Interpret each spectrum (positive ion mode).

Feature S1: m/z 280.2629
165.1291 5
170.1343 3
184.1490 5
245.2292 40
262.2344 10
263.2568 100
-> Ion formula probably C18H34NO+. Some main peaks are unassigned, so the spectrum may be mixed. It comes off at 77.5 min.

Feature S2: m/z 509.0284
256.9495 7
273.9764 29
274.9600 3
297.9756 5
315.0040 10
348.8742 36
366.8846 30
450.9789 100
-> Reads as inorganic or metal-containing ion. (p = 0.80). It comes off at 77.6 min.

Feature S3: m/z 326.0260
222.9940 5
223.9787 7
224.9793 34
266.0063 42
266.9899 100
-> Formula candidates: C14H7F3NO5+, score 0.30. Losses from the precursor: C2H4O2 to 266.0063. It comes off at 77.7 min.

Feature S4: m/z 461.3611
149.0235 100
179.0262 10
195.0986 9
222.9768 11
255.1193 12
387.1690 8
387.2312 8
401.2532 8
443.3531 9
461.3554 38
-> Ion formula probably C29H49O4+. (p = 0.75). It comes off at 77.8 min.
Peaks:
  m/z 443.3531 C29H47O3+ (loss of H2O)
  m/z 149.0235 C8H5O3+
Structure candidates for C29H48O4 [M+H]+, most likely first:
  1-O-decyl 2-O-undecyl benzene-1,2-dicarboxylate, CCCCCCCCCCCOC(=O)c1ccccc1C(=O)OCCCCCCCCCC (0.13)
  1-O-decyl 2-O-(9-methyldecyl) benzene-1,2-dicarboxylate, CCCCCCCCCCOC(=O)c1ccccc1C(=O)OCCCCCCCCC(C)C (0.05)
  1-O-hexadecyl 2-O-(3-methylbutyl) benzene-1,2-dicarboxylate, CCCCCCCCCCCCCCCCOC(=O)c1ccccc1C(=O)OCCC(C)C (0.03)
  other (0.79)

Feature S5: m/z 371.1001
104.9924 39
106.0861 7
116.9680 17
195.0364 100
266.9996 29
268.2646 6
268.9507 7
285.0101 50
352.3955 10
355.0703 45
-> Reads as siloxane background ion. (p = 0.95). It comes off at 77.9 min.

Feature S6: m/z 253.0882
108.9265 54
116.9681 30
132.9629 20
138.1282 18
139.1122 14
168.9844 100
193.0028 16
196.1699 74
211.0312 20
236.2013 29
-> Low-mass fragments fit 139.1122 C9H15O+. It comes off at 78.0 min.

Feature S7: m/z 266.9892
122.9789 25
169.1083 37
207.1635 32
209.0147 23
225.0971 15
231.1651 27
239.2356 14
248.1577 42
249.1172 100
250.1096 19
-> Reads as inorganic or metal-containing ion. This scan alone may not settle the call. (p = 0.78). It comes off at 78.0 min.

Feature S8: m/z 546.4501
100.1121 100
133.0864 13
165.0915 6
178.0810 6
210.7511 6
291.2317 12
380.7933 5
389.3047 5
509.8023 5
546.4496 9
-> Ion formula probably C34H60NO4+. This scan alone may not settle the call. (p = 0.79). It comes off at 78.1 min.
Peaks:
  m/z 546.4496 C34H60NO4+ (precursor)
  m/z 389.3047 C25H41O3+ (loss of C9H19NO)
  m/z 291.2317 C19H31O2+
  m/z 165.0915 C10H13O2+
  m/z 100.1121 C6H14N+

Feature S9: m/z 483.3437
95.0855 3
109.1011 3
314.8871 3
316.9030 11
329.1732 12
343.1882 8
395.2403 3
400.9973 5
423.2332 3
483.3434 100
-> Ion formula probably C29H48NaO4+. It comes off at 78.2 min.

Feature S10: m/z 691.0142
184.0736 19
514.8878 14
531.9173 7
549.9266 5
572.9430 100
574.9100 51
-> Reads as inorganic or metal-containing ion. (p = 0.80). It comes off at 78.2 min.

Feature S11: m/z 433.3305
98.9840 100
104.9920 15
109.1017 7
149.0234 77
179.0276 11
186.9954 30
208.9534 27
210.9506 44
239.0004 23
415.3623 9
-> Ion formula probably C27H45O4+. This scan alone may not settle the call. It comes off at 78.3 min.

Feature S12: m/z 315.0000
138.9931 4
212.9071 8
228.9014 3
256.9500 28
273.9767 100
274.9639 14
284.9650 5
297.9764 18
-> Reads as inorganic or metal-containing ion. (p = 0.80). It comes off at 78.3 min.

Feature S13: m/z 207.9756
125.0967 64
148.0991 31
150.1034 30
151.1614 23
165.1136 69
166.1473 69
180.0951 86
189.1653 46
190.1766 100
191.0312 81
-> Unassigned. It comes off at 78.4 min.

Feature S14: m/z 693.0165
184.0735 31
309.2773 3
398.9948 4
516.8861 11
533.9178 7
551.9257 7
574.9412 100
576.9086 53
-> Reads as inorganic or metal-containing ion. (p = 0.80). It comes off at 78.4 min.

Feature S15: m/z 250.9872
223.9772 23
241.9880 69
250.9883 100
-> Reads as inorganic or metal-containing ion. (p = 0.80). It comes off at 78.5 min.

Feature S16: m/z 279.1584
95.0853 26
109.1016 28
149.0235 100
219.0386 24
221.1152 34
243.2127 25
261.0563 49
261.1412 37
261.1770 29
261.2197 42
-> Low-mass fragments fit 109.1016 C8H13+, 95.0853 C7H11+. It comes off at 78.5 min.

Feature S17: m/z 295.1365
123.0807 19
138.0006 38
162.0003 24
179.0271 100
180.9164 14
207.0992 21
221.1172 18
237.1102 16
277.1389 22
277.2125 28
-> Low-mass fragments fit 123.0807 C8H11O+. It comes off at 78.7 min.

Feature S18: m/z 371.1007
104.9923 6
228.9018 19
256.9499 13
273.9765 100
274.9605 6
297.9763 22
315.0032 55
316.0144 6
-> Reads as siloxane background ion. This scan alone may not settle the call. (p = 0.93). It comes off at 78.8 min.

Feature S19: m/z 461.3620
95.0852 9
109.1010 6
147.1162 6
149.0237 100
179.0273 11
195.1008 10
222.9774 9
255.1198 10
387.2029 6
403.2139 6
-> C29H49O4+; most likely C29H48O4 as [M+H]+. No structure assigned. This scan alone may not settle the call. (p = 0.80). It comes off at 78.9 min.
Peaks:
  m/z 149.0237 C8H5O3+
  m/z 147.1162 C11H15+
  m/z 109.1010 C8H13+
  m/z 95.0852 C7H11+
Structure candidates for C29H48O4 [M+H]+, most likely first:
  1-O-decyl 2-O-undecyl benzene-1,2-dicarboxylate, CCCCCCCCCCCOC(=O)c1ccccc1C(=O)OCCCCCCCCCC (0.12)
  2-henicosoxycarbonylbenzoic acid, CCCCCCCCCCCCCCCCCCCCCOC(=O)c1ccccc1C(=O)O (0.04)
  1-O-octyl 2-O-tridecyl benzene-1,2-dicarboxylate, CCCCCCCCCCCCCOC(=O)c1ccccc1C(=O)OCCCCCCCC (0.03)
  other (0.81)

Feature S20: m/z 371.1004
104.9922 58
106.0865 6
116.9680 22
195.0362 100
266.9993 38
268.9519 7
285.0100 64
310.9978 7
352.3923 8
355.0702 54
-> Reads as siloxane background ion. (p = 0.95). It comes off at 79.0 min.

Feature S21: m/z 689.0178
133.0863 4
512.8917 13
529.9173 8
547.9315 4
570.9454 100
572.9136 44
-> Reads as inorganic or metal-containing ion. (p = 0.80). It comes off at 79.1 min.

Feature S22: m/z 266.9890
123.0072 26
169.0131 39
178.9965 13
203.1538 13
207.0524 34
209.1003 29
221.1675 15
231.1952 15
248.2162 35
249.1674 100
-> Reads as inorganic or metal-containing ion. This scan alone may not settle the call. (p = 0.78). It comes off at 79.2 min.

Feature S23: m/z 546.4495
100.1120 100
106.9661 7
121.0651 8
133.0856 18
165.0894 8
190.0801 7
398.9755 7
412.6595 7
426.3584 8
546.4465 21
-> Ion formula probably C34H60NO4+. This scan alone may not settle the call. (p = 0.80). It comes off at 79.4 min.
Peaks:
  m/z 546.4465 C34H60NO4+ (precursor)
  m/z 426.3584 C25H48NO4+ (loss of C9H12)
  m/z 121.0651 C8H9O+
  m/z 100.1120 C6H14N+

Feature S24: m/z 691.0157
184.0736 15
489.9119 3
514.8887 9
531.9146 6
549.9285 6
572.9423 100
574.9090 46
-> Reads as inorganic or metal-containing ion. (p = 0.80). It comes off at 79.4 min.

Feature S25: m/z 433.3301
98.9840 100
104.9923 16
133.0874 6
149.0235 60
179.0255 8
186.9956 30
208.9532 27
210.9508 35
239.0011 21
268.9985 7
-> Ion formula probably C27H45O4+. This scan alone may not settle the call. It comes off at 79.4 min.

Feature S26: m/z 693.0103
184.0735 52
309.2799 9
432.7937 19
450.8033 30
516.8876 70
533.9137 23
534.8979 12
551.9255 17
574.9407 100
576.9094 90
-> Reads as inorganic or metal-containing ion. (p = 0.80). It comes off at 79.5 min.

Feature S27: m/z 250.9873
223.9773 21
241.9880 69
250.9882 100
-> Reads as inorganic or metal-containing ion. (p = 0.80). It comes off at 79.6 min.

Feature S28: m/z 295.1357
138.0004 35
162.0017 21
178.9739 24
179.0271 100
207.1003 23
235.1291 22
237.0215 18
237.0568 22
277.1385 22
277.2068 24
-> Unknown. It comes off at 79.8 min.

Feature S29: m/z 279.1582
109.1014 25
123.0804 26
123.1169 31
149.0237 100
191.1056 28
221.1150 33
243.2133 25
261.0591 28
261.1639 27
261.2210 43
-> Low-mass fragments fit 123.1169 C9H15+, 123.0804 C8H11O+, 109.1014 C8H13+. It comes off at 79.9 min.

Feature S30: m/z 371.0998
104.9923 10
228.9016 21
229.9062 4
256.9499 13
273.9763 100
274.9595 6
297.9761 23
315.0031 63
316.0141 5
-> Reads as siloxane background ion. This scan alone may not settle the call. (p = 0.93). It comes off at 79.9 min.

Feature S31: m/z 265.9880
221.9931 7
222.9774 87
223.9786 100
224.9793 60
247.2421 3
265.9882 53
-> Reads as inorganic or metal-containing ion. (p = 0.80). It comes off at 80.0 min.

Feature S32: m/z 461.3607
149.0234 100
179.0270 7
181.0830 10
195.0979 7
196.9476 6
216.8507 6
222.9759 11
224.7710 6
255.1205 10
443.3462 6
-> C29H49O4+; most likely C29H48O4 as [M+H]+. No structure assigned. Class: Benzene and substituted derivatives. This scan alone may not settle the call. (p = 0.80). It comes off at 80.1 min.
Peaks:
  m/z 149.0234 C8H5O3+
Structure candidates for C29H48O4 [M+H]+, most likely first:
  1-O-decyl 2-O-undecyl benzene-1,2-dicarboxylate, CCCCCCCCCCCOC(=O)c1ccccc1C(=O)OCCCCCCCCCC (0.12)
  2-henicosoxycarbonylbenzoic acid, CCCCCCCCCCCCCCCCCCCCCOC(=O)c1ccccc1C(=O)O (0.04)
  1-O-octyl 2-O-tridecyl benzene-1,2-dicarboxylate, CCCCCCCCCCCCCOC(=O)c1ccccc1C(=O)OCCCCCCCC (0.03)
  other (0.81)

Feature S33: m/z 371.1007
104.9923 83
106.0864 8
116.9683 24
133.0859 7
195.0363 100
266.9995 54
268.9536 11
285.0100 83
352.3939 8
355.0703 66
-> Reads as siloxane background ion. (p = 0.95). It comes off at 80.2 min.

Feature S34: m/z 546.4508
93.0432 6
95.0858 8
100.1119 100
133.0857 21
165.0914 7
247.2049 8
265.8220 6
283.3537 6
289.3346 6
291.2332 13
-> Ion formula probably C34H60NO4+. This scan alone may not settle the call. (p = 0.73). It comes off at 80.5 min.
Peaks:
  m/z 291.2332 C19H31O2+
  m/z 165.0914 C10H13O2+
  m/z 100.1119 C6H14N+
  m/z 95.0858 C7H11+

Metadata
Sample origin: Homo sapiens
Mass spectrometer: LTQ Orbitrap Velos
Method: lipidomics, positive mode
Time: 12 hours
Material: Calu-3 2B4 cells
Treatment: MERS-CoV delta16 mutant infection
Study: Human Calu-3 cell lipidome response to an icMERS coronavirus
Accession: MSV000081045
